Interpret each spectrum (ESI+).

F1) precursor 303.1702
120.0801[4], 124.0745[8] (C7H10NO+), 138.0902[2], 148.0750[10] (C9H10NO+), 166.0854[10] (C9H12NO2+), 180.1017[4], 198.1270[4], 199.1319[3], 200.1321[3], 202.1213[3], 213.1030[4], 214.1098[6], 215.1175[20], 215.1528[6] (C14H19N2+ loss of C3H4O3), 216.1203[3], 226.1214[6] (C15H16NO+ loss of C2H7NO2), 227.1183[5], 228.1241[12] (C14H16N2O+•), 229.1320[7] (C14H17N2O+ loss of C3H6O2), 230.1404[13] (C14H18N2O+•), 231.1468[5], 240.1379[2], 243.1484[100] (C15H19N2O+ loss of C2H4O2), 244.1519[14], 246.1334[3], 274.1302[4], 288.1458[3], 303.1697[21] (precursor)
Interpretation: Tentatively CCC1=C(C)C(=O)NC1=Cc1[nH]c(C)c(CCC(=O)O)c1C or a related isomer (C17H22N2O3, [M+H]+). Confidence 0.52. tR 287 s.
Possible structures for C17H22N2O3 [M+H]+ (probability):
CCC1=C(C)C(=O)NC1=Cc1[nH]c(C)c(CCC(=O)O)c1C: 20%
CCC1=C(CC)C(=Cc2[nH]cc(CCC(=O)O)c2C)NC1=O: 4%
CCC1=C(C)C(=O)NC1=Cc1cc(C)c(CCCC(=O)O)[nH]1: 3%
something else: 73%

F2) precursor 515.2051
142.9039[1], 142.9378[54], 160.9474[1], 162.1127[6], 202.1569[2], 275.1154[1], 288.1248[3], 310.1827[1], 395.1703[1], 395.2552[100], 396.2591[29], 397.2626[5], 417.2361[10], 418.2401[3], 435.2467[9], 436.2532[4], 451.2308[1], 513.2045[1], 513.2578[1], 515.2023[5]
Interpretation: Ion formula probably C29H33ClN2NaO3+. This ion alone may not settle the call. Much of the strong signal is not assigned to this ion. tR 291 s.

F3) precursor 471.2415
98.0049[14], 107.0838[8] (C8H11+), 121.1010[8] (C9H13+), 125.0944[8] (C8H13O+), 131.0842[7] (C10H11+), 133.1006[13] (C10H13+), 135.1135[7], 145.1009[17] (C11H13+), 147.1160[13] (C11H15+), 149.1305[12] (C11H17+), 159.1142[11], 161.1312[20] (C12H17+), 163.1471[9] (C12H19+), 199.1467[12] (C15H19+), 201.1616[19] (C15H21+), 213.1642[14] (C13H25S+), 215.1784[33] (C16H23+), 227.1419[10] (C16H19O+), 227.1793[8] (C14H27S+), 241.1562[8] (C17H21O+), 245.1537[31] (C13H25O2S+), 309.2568[94], 310.2611[31], 319.2416[23] (C21H35S+), 337.2515[46] (C21H37OS+), 338.2579[9], 355.2632[100] (C21H39O2S+), 356.2647[28]
Interpretation: C24H39O7S+; most likely C24H38O7S as [M+H]+. No structure assigned. Likely class: Steroids and steroid derivatives. Confidence 0.84. tR 292 s.
Possible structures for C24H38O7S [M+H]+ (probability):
CC(CCC(=O)O)C1CCC2C3CCC4CC(OS(=O)(=O)O)CCC4(C)C3CC(=O)C12C (in silico): 13%
something else: 87%

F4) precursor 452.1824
81.0683[7] (C6H9+), 86.0951[12] (C5H12N+), 108.0432[16] (C6H6NO+), 109.1004[6] (C8H13+), 114.1124[7], 117.0696[9] (C9H9+), 119.0824[7], 120.0755[8] (C3H10N3O2+), 124.0373[31] (C6H6NO2+), 135.1161[6] (C10H15+), 140.0521[10] (C7H10NS+), 145.1007[6] (C11H13+), 146.0921[7], 147.0788[6] (C10H11O+), 147.1192[9] (C8H19S+), 164.1048[6] (C10H14NO+), 171.0906[6] (C11H11N2+), 172.0046[100] (C6H6NO3S+), 173.0049[8], 175.1438[6] (C8H19N2O2+), 202.1558[29], 220.1672[12] (C14H22NO+), 235.1687[6], 237.1947[24] (C14H25N2O+), 257.0939[14], 263.1752[9], 281.1801[6], 408.1946[10]
Interpretation: Ion formula probably C21H30N3O6S+. Confidence 0.67. tR 298 s.

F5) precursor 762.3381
89.0580[5], 98.0027[8], 133.0851[7], 177.1080[7], 197.0880[5] (C5H17N4S2+), 214.1153[5], 252.1124[5], 332.1366[4], 361.1901[5], 364.1929[5], 446.2375[7], 447.2399[4], 448.2560[17], 458.1793[5], 463.2596[4], 491.1913[4], 491.2539[8], 545.2510[19], 546.2533[7], 562.2791[9], 580.2830[9], 581.2862[5], 606.2673[100], 607.2725[37], 608.2748[11], 675.3176[4], 760.3196[4], 762.3376[12] (precursor)
Interpretation: C39H52N7O5S2+; most likely C39H51N7O5S2 as [M+H]+. No structure assigned. Confidence 0.96. tR 304 s.
Possible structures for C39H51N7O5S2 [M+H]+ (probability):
CC(C)c1nc(CNC(=O)NC(CCN2CCOCC2)C(=O)NC(CCC(Cc2ccccc2)NC(=O)OCc2cncs2)Cc2ccccc2)cs1 (in silico): 12%
CCc1nc(CN(C)C(=O)NC(CCN2CCOCC2)C(=O)NC(CCC(Cc2ccccc2)NC(=O)OCc2cncs2)Cc2ccccc2)cs1 (in silico): 7%
something else: 81%

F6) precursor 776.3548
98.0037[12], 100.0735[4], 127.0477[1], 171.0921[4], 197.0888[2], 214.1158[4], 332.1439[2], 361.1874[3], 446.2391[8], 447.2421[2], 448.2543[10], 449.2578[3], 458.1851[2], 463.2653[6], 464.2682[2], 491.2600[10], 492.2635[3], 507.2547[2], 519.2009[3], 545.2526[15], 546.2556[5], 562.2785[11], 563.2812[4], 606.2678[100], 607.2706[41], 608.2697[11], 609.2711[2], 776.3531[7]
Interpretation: Likely Cobicistat, CC(C)c1nc(CN(C)C(=O)NC(CCN2CCOCC2)C(=O)NC(CCC(Cc2ccccc2)NC(=O)OCc2cncs2)Cc2ccccc2)cs1 (C40H53N7O5S2, [M+H]+). A better scan would help confirm this. Confidence 0.84. tR 314 s.
Possible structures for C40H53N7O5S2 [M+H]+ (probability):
Cobicistat, CC(C)c1nc(CN(C)C(=O)NC(CCN2CCOCC2)C(=O)NC(CCC(Cc2ccccc2)NC(=O)OCc2cncs2)Cc2ccccc2)cs1: 84%
something else: 16%

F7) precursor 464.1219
69.0684[2], 143.0026[5], 144.9990[2], 158.9985[1], 202.0453[5] (C5H13ClNO5+), 274.0380[1], 332.0425[1], 342.0291[9], 343.0311[2], 344.0262[2], 360.0392[100] (C18H12ClFNO4+), 361.0421[20], 362.0369[30], 363.0407[4], 378.0497[41] (C18H14ClFNO5+ loss of C5H10O), 379.0526[8], 380.0460[12] (C21H12ClFNO3+ loss of C2H12O3), 381.0536[2], 446.1112[56] (C23H22ClFNO5+ loss of H2O), 447.1142[14], 448.1086[20], 449.1128[2], 464.1221[30] (precursor)
Interpretation: C23H24ClFNO6+; most likely C23H23ClFNO6 as [M+H]+. No structure assigned. A better scan would help confirm this. Confidence 0.88. tR 319 s.
Possible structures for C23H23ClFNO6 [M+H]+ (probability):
COc1cc2c(cc1C(O)c1cccc(Cl)c1F)c(=O)c(C(=O)O)cn2C(CO)C(C)C: 24%
COc1cc2c(cc1Cc1ccc(O)c(Cl)c1F)c(=O)c(C(=O)O)cn2C(CO)C(C)C: 18%
COc1cc2c(cc1Cc1cccc(Cl)c1F)c(O)c(C(=O)O)c(=O)n2C(CO)C(C)C: 3%
something else: 55%

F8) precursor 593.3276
113.0540[1], 124.0740[4], 164.0697[3], 180.0987[100], 181.1016[11], 263.1793[1], 303.1668[46] (C17H23N2O3+), 304.1677[11], 305.1743[1], 343.1624[18] (C19H23N2O4+), 344.1672[7], 345.1765[3], 392.2003[1], 436.2159[2], 466.2209[2], 467.2404[1], 468.2413[7], 469.2495[4], 470.2450[1], 591.2416[1], 593.3259[2] (precursor)
Interpretation: Tentatively Urobilinogen, CCC1=C(C)C(Cc2[nH]c(Cc3[nH]c(CC4NC(=O)C(C)=C4CC)c(C)c3CCC(=O)O)c(CCC(=O)O)c2C)NC1=O (C33H44N4O6, [M+H]+). Likely class: Tetrapyrroles and derivatives. Confidence 0.65. tR 319 s.
Possible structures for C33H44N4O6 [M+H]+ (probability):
Urobilinogen, CCC1=C(C)C(Cc2[nH]c(Cc3[nH]c(CC4NC(=O)C(C)=C4CC)c(C)c3CCC(=O)O)c(CCC(=O)O)c2C)NC1=O: 65%
CCC1=C(C)C(Cc2[nH]c(Cc3[nH]c(CC4NC(=O)C(CC)=C4C)c(C)c3CCC(=O)O)c(CCC(=O)O)c2C)NC1=O: 6%
something else: 29%

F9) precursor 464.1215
169.0955[6], 202.0487[8], 342.0294[13] (C15H12ClFO6+•), 344.0399[8], 360.0412[100] (C18H12ClFNO4+), 361.0411[24] (C22H11ClFO2+), 362.0378[41] (C17H13ClNO6+), 363.0352[5], 378.0497[25] (C18H14ClFNO5+ loss of C5H10O), 379.0505[7], 380.0451[9] (C21H12ClFNO3+ loss of C2H12O3), 446.1082[50], 447.1206[14] (C23H23ClFNO5+•), 448.1084[23], 464.1208[32] (precursor)
Interpretation: Tentatively COc1cc2c(cc1C(O)c1cccc(Cl)c1F)c(=O)c(C(=O)O)cn2C(CO)C(C)C or a related isomer (C23H23ClFNO6, [M+H]+). Confidence 0.50. tR 321 s.
Possible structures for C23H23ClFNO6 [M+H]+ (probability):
COc1cc2c(cc1C(O)c1cccc(Cl)c1F)c(=O)c(C(=O)O)cn2C(CO)C(C)C: 30%
COc1cc2c(cc1Cc1ccc(O)c(Cl)c1F)c(=O)c(C(=O)O)cn2C(CO)C(C)C: 22%
COc1cc2c(cc1Cc1cccc(Cl)c1F)c(O)c(C(=O)O)c(=O)n2C(CO)C(C)C: 4%
something else: 44%

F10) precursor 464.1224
158.9981[2], 202.0461[4], 214.0466[5], 344.0455[2], 360.0394[100] (C18H12ClFNO4+), 361.0424[19], 362.0377[29] (C17H13ClNO6+), 363.0406[5], 378.0491[38] (C18H14ClFNO5+ loss of C5H10O), 379.0522[7], 380.0471[12] (C21H12ClFNO3+ loss of C2H12O3), 381.0506[2], 446.1118[49] (C23H22ClFNO5+ loss of H2O), 447.1141[15], 448.1098[17], 449.1098[3], 464.1221[28] (precursor)
Interpretation: C23H24ClFNO6+; most likely C23H23ClFNO6 as [M+H]+. No structure assigned. A better scan would help confirm this. Confidence 0.83. tR 324 s.
Possible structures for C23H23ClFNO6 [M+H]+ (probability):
COc1cc2c(cc1C(O)c1cccc(Cl)c1F)c(=O)c(C(=O)O)cn2C(CO)C(C)C: 24%
COc1cc2c(cc1Cc1ccc(O)c(Cl)c1F)c(=O)c(C(=O)O)cn2C(CO)C(C)C: 18%
COc1cc2c(cc1Cc1cccc(Cl)c1F)c(O)c(C(=O)O)c(=O)n2C(CO)C(C)C: 3%
something else: 55%

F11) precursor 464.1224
91.0496[1], 93.0669[1], 95.0804[1], 143.0050[2], 158.9985[3], 173.0914[1], 202.0467[6], 214.0477[5], 344.0423[15], 345.0462[2], 346.0386[5] (C21H10ClFNO+), 360.0395[100] (C18H12ClFNO4+), 361.0447[24], 361.9906[1], 362.0372[29], 363.0445[3], 364.0411[2], 378.0501[48] (C18H14ClFNO5+ loss of C5H10O), 379.0534[10], 380.0471[12] (C21H12ClFNO3+ loss of C2H12O3), 381.0533[2], 446.1114[64] (C23H22ClFNO5+ loss of H2O), 447.1147[19], 448.1093[19], 449.1072[2], 464.1223[31] (precursor)
Interpretation: C23H24ClFNO6+; most likely C23H23ClFNO6 as [M+H]+. No structure assigned. Likely class: Quinolines and derivatives. A better scan would help confirm this. Confidence 0.89. tR 325 s.
Possible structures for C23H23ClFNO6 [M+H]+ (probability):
COc1cc2c(cc1Cc1cccc(Cl)c1F)c(=O)c(C(=O)O)cn2C(CO)C(C)CO (in silico): 15%
something else: 85%

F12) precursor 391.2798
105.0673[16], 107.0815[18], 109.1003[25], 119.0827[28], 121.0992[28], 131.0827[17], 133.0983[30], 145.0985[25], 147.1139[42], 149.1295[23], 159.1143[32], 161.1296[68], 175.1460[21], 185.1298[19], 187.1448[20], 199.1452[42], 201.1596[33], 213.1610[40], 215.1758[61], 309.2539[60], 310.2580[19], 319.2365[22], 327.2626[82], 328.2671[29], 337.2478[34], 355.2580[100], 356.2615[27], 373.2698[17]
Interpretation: Ion formula probably C24H39O4+. A better scan would help confirm this. Much of the strong signal is not assigned to this ion. tR 327 s.

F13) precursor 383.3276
81.0680[8] (C6H9+), 95.0829[9], 107.0843[10] (C8H11+), 109.0976[10], 121.0995[8] (C9H13+), 131.0842[14] (C10H11+), 145.0977[33], 157.0968[10], 159.1146[32] (C12H15+), 161.1319[10] (C12H17+), 171.1156[12] (C13H15+), 173.1315[19] (C13H17+), 185.1281[12], 197.1294[9] (C15H17+), 199.1456[24] (C15H19+), 201.1604[17], 211.1444[14], 213.1620[18] (C16H21+), 215.1754[8], 227.1754[27], 239.1771[22] (C18H23+), 241.1929[8] (C18H25+), 253.1925[25] (C19H25+), 254.1991[38] (C19H26+•), 255.2086[19] (C19H27+), 295.2401[9] (C22H31+ loss of C5H12O), 365.3174[100] (C27H41+ loss of H2O), 366.3197[29]
Interpretation: Ion formula probably C27H43O+. Likely class: Steroids and steroid derivatives. Confidence 0.66. tR 363 s.
Possible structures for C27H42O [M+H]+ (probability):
7-dehydrodesmosterol, CC(C)=CCCC(C)C1CCC2C3=CC=C4CC(O)CCC4(C)C3CCC21C: 27%
C=C(C)CCCC(C)C1CCC2C3=CC=C4CC(O)CCC4(C)C3CCC21C: 6%
5,7,22-Cholestatrien-3beta-ol, CC(C)CC=CC(C)C1CCC2C3=CC=C4CC(O)CCC4(C)C3CCC21C: 5%
something else: 62%

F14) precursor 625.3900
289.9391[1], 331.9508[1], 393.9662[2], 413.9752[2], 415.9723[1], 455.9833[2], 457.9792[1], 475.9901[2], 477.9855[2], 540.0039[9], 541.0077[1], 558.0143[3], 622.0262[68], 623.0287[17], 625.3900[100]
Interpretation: Ion formula probably C32H58NaO10+. This ion alone may not settle the call. tR 396 s.

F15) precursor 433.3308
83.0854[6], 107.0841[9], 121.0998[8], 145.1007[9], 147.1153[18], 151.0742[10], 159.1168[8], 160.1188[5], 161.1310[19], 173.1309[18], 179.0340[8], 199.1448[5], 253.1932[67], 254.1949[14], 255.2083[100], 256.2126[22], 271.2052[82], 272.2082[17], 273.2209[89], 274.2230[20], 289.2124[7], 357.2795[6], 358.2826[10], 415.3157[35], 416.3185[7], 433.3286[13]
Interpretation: The ion is C27H45O4+. A better scan would help confirm this. tR 414 s.

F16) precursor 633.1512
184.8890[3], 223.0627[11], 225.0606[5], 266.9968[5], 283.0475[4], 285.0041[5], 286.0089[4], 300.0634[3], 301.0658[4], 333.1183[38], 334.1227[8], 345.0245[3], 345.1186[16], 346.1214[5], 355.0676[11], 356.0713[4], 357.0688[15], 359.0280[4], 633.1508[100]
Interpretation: Likely siloxane background ion. A better scan would help confirm this. Confidence 0.89. tR 530 s.

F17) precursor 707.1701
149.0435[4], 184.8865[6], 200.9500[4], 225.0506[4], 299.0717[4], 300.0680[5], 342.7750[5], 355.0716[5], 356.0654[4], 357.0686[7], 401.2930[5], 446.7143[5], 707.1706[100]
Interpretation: Likely siloxane background ion. A better scan would help confirm this. Confidence 0.88. tR 559 s.

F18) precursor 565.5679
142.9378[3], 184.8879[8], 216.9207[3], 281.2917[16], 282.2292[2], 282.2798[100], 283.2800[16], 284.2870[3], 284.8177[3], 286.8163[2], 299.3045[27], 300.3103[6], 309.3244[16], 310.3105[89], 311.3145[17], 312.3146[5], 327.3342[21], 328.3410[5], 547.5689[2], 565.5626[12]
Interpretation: Ion formula probably C36H73N2O2+. This spectrum alone may not be enough to confirm it. tR 566 s.

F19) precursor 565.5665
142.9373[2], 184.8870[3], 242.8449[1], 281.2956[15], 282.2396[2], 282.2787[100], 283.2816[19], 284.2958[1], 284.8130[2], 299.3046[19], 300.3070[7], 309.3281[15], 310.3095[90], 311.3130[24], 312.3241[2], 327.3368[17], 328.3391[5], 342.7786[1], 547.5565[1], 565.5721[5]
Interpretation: Ion formula probably C36H73N2O2+. This spectrum alone may not be enough to confirm it. tR 568 s.

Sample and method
Organism: Homo sapiens
Acquired on: maXis
Preparation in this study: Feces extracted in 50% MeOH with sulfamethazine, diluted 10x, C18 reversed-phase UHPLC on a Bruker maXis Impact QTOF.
Material: feces
Method: C18 RP-UHPLC, Bruker maXis Impact
Treatment: no buffer
Extract: 50% methanol
Clinical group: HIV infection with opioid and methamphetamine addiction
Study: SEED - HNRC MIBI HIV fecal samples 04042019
Tags: CMI, SEED, HIV, fecal, Human
